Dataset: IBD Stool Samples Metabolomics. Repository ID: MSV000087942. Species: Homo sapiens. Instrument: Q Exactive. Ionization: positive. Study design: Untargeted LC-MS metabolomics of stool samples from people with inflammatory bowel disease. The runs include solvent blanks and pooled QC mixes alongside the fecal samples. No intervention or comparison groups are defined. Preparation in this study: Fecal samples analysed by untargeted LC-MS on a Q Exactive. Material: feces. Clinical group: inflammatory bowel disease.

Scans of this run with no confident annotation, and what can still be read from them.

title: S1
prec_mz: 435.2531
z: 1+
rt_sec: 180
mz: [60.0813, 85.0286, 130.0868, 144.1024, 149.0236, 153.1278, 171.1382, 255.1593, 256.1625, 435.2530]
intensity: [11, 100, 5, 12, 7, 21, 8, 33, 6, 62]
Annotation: Candidate ion formulas, none certain: C20H39N2O6S+ 0.59. Top candidate: [M+H]+ of C20H38N2O6S. Assuming C20H39N2O6S+: fragments: 255.1593 C14H23O4+, 171.1382 C10H19O2+, 153.1278 C10H17O+, 149.0236 C8H5O3+, 144.1024 C7H14NO2+, 130.0868 C6H12NO2+, 85.0286 C4H5O2+, 60.0813 C3H10N+. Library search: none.

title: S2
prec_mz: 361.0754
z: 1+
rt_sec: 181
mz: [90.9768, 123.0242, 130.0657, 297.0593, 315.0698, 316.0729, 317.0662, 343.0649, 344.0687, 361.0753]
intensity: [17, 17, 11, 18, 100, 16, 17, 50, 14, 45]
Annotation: Tentative composition C18H15ClFN2O3+.
Peak assignments: 123.0242 = C7H4FO+; 297.0593 = C17H11ClFN2+ (loss of CH2O2 + H2O); 315.0698 = C17H13ClFN2O+ (loss of CH2O2); 343.0649 = C18H13ClFN2O2+ (loss of H2O); 361.0753 = C18H15ClFN2O3+ precursor

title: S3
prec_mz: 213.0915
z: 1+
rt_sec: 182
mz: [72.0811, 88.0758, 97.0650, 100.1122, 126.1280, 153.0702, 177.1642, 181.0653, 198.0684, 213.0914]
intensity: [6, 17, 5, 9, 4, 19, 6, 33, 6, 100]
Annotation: Neutral losses: CH4O to 181.0653, C2H4O2 to 153.0702. Fragments with one fitting formula: 88.0758 C4H10NO+, 72.0811 C4H10N+. No formula scored well. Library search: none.

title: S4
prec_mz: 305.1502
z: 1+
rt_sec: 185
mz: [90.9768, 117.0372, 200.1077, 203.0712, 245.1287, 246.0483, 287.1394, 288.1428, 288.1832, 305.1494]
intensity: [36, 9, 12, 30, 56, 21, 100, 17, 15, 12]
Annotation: Tentative composition C16H21N2O4+.
Peak assignments: 200.1077 = C13H14NO+; 203.0712 = C12H11O3+; 245.1287 = C14H17N2O2+ (loss of C2H4O2); 287.1394 = C16H19N2O3+ (loss of H2O); 305.1494 = C16H21N2O4+ precursor

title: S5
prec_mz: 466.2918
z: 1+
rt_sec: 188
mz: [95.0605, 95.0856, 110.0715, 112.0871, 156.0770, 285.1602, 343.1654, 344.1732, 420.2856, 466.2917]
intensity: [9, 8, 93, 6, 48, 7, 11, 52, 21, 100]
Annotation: Tentative composition C24H40N3O6+. Another ion of the same compound would help confirm this.
Peak assignments: 95.0605 = C5H7N2+; 95.0856 = C7H11+; 110.0715 = C5H8N3+; 112.0871 = C5H10N3+; 156.0770 = C6H10N3O2+; 420.2856 = C23H38N3O4+ (loss of CH2O2); 466.2917 = C24H40N3O6+ precursor

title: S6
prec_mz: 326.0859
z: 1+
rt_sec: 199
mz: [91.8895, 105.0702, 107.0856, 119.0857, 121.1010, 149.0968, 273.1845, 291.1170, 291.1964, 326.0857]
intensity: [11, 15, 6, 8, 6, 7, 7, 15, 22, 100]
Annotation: Fragments with one fitting formula: 121.1010 C9H13+, 119.0857 C9H11+, 107.0856 C8H11+, 105.0702 C8H9+. No formula scored well. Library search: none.

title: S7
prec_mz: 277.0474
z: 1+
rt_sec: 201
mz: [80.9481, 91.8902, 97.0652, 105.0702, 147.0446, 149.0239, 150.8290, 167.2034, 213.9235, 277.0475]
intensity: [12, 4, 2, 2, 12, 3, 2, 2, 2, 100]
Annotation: Ion formula C15H10NaO4+; adduct and structure open. Another ion of the same compound would help confirm this.

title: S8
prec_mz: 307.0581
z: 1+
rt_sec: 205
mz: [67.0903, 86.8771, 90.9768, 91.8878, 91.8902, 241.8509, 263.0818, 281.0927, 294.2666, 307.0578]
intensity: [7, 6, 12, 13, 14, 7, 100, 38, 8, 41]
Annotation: Ion formula C16H12NaO5+; adduct and structure open. Another ion of the same compound would help confirm this. Some main peaks are unassigned, so the spectrum may be mixed.

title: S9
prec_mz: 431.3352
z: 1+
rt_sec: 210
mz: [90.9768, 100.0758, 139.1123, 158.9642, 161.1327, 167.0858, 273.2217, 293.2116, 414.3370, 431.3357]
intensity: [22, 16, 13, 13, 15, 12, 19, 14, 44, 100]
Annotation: Tentative composition C27H44NO3+. What was isolated is the M+1 isotope of that ion.

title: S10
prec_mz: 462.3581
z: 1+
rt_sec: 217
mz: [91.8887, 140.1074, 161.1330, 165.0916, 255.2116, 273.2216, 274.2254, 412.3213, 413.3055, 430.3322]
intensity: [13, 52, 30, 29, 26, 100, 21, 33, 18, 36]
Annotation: C28H48NO4+; most likely C28H47NO4 as [M+H]+. No structure assigned.
Peak assignments: 140.1074 = C8H14NO+; 161.1330 = C12H17+; 165.0916 = C10H13O2+; 255.2116 = C19H27+; 273.2216 = C19H29O+; 412.3213 = C27H42NO2+ (loss of CH6O2); 413.3055 = C27H41O3+ (loss of CH7NO); 430.3322 = C27H44NO3+ (loss of CH4O)

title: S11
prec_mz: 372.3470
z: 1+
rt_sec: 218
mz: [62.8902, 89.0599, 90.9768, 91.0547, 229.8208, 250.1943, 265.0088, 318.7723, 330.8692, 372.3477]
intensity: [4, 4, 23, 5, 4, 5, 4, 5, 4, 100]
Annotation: Fragments with one fitting formula: 91.0547 C7H7+, 89.0599 C4H9O2+. Often a marker: 91.0547 (benzyl or tropylium), 89.0599 (polyethylene glycol unit); isomers are possible. No formula scored well. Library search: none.

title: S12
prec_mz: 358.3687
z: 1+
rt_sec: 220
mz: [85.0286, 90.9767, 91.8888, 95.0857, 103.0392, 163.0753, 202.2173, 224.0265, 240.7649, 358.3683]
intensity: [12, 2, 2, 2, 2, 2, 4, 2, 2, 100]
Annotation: Fragments with one fitting formula: 103.0392 C4H7O3+, 95.0857 C7H11+, 85.0286 C4H5O2+. Candidate ion formulas, none certain: C22H48NO2+ 0.38. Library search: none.

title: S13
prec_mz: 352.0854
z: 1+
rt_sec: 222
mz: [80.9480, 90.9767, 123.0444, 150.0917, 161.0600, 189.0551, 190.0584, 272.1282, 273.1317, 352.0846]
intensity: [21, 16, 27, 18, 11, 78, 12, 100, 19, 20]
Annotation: Neutral losses: SO3 to 272.1282. Fragments with one fitting formula: 150.0917 C9H12NO+, 123.0444 C7H7O2+. Candidate ion formulas, none certain: C16H18NO6S+ 0.23. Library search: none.

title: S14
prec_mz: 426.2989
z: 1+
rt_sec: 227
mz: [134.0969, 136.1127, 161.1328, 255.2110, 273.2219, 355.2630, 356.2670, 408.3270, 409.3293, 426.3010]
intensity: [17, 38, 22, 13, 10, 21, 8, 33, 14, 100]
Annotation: Fragments with one fitting formula: 161.1328 C12H17+, 136.1127 C9H14N+, 134.0969 C9H12N+. No formula scored well. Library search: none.

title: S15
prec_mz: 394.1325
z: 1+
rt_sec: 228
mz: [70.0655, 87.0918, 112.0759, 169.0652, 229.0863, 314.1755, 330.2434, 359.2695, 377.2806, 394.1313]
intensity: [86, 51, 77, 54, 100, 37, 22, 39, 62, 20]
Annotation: Neutral losses: SO3 to 314.1755. Fragments with one fitting formula: 112.0759 C6H10NO+, 87.0918 C4H11N2+, 70.0655 C4H8N+. Often a marker: 70.0655 (proline immonium); isomers are possible. Candidate ion formulas, none certain: C19H24NO6S+ 0.15. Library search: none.

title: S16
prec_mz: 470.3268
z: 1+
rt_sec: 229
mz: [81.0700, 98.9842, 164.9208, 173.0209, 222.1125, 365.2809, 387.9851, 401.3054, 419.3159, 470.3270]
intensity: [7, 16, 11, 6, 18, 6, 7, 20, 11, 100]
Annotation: Fragments with one fitting formula: 81.0700 C6H9+. No formula scored well. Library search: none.

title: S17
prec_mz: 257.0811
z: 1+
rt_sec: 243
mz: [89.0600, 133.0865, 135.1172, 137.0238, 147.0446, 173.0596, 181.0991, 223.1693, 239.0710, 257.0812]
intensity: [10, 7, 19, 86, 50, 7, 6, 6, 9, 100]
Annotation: Tentatively isoliquiritigenin, O=C(C=Cc1ccc(O)cc1)c1ccc(O)cc1O or a related isomer (C15H12O4, [M+H]+).
Peak assignments: 137.0238 = C7H5O3+; 147.0446 = C9H7O2+; 173.0596 = C11H9O2+ (loss of C4H4O2); 239.0710 = C15H11O3+ (loss of H2O); 257.0812 = C15H13O4+ precursor
Structure candidates for C15H12O4 [M+H]+, most likely first: isoliquiritigenin, O=C(C=Cc1ccc(O)cc1)c1ccc(O)cc1O (0.36); O=C1C(=C2C=CC(O)=CC2)COc2cc(O)ccc21 (0.09); Liquiritigenin, O=C1CC(c2ccc(O)cc2)Oc2cc(O)ccc21 (0.08); other (0.47)

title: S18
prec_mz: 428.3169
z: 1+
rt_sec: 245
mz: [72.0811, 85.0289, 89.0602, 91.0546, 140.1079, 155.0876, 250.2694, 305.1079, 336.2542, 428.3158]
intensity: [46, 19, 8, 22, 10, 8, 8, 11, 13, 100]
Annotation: Tentative composition C27H42NO3+.
Peak assignments: 72.0811 = C4H10N+; 85.0289 = C4H5O2+; 91.0546 = C7H7+; 140.1079 = C8H14NO+; 336.2542 = C20H34NO3+ (loss of C7H8); 428.3158 = C27H42NO3+ precursor

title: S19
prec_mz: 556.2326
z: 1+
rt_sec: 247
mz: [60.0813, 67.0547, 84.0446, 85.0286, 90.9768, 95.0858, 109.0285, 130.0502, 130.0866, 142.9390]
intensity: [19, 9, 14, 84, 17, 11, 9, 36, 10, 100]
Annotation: Fragments with one fitting formula: 130.0866 C6H12NO2+, 130.0502 C5H8NO3+, 109.0285 C6H5O2+, 95.0858 C7H11+, 85.0286 C4H5O2+, 84.0446 C4H6NO+, 67.0547 C5H7+, 60.0813 C3H10N+. Often a marker: 85.0286 (the acylcarnitine marker); isomers are possible. No formula scored well. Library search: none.

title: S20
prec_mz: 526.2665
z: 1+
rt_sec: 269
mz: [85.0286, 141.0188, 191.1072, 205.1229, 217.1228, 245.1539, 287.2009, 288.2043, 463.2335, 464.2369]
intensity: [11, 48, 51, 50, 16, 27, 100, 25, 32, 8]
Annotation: C26H40NO10+; most likely C26H36O10 as [M+NH4]+. No structure assigned.
Peak assignments: 85.0286 = C4H5O2+; 141.0188 = C6H5O4+; 191.1072 = C12H15O2+; 205.1229 = C13H17O2+; 217.1228 = C14H17O2+; 245.1539 = C16H21O2+; 287.2009 = C19H27O2+; 463.2335 = C25H35O8+ (loss of CH5NO2)

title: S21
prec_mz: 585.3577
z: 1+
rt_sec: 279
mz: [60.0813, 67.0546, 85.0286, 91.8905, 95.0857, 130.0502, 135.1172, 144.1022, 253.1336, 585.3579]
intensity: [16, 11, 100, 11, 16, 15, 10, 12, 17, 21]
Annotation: Fragments with one fitting formula: 144.1022 C7H14NO2+, 135.1172 C10H15+, 130.0502 C5H8NO3+, 95.0857 C7H11+, 85.0286 C4H5O2+, 67.0546 C5H7+, 60.0813 C3H10N+. Often a marker: 85.0286 (the acylcarnitine marker); isomers are possible. No formula scored well. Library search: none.

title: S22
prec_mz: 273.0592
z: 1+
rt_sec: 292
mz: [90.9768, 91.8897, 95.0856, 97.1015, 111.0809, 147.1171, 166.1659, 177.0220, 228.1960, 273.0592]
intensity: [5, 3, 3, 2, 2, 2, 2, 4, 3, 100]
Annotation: Fragments with one fitting formula: 111.0809 C7H11O+. No formula scored well. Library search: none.

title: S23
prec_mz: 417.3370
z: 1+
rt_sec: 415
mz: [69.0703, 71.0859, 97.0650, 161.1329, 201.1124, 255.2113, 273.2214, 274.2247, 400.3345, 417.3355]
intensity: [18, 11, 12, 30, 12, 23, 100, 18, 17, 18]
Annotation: [M+H]+ of C27H44O3; probably Tigogenin, CC1CCC2(OC1)OC1CC3C4CCC5CC(O)CCC5(C)C4CCC3(C)C1C2C or a near isomer. Likely class: Prenol lipids.
Peak assignments: 69.0703 = C5H9+; 71.0859 = C5H11+; 97.0650 = C6H9O+; 161.1329 = C12H17+; 255.2113 = C19H27+; 273.2214 = C19H29O+; 400.3345 = C27H44O2+•; 417.3355 = C27H45O3+ precursor
Structure candidates for C27H44O3 [M+H]+, most likely first: CC1CCC2(OC1)OC1CC3C4CCC5CCC(O)CC5(C)C4CCC3(C)C1C2C (0.08); Tigogenin, CC1CCC2(OC1)OC1CC3C4CCC5CC(O)CCC5(C)C4CCC3(C)C1C2C (0.07); other (0.85)
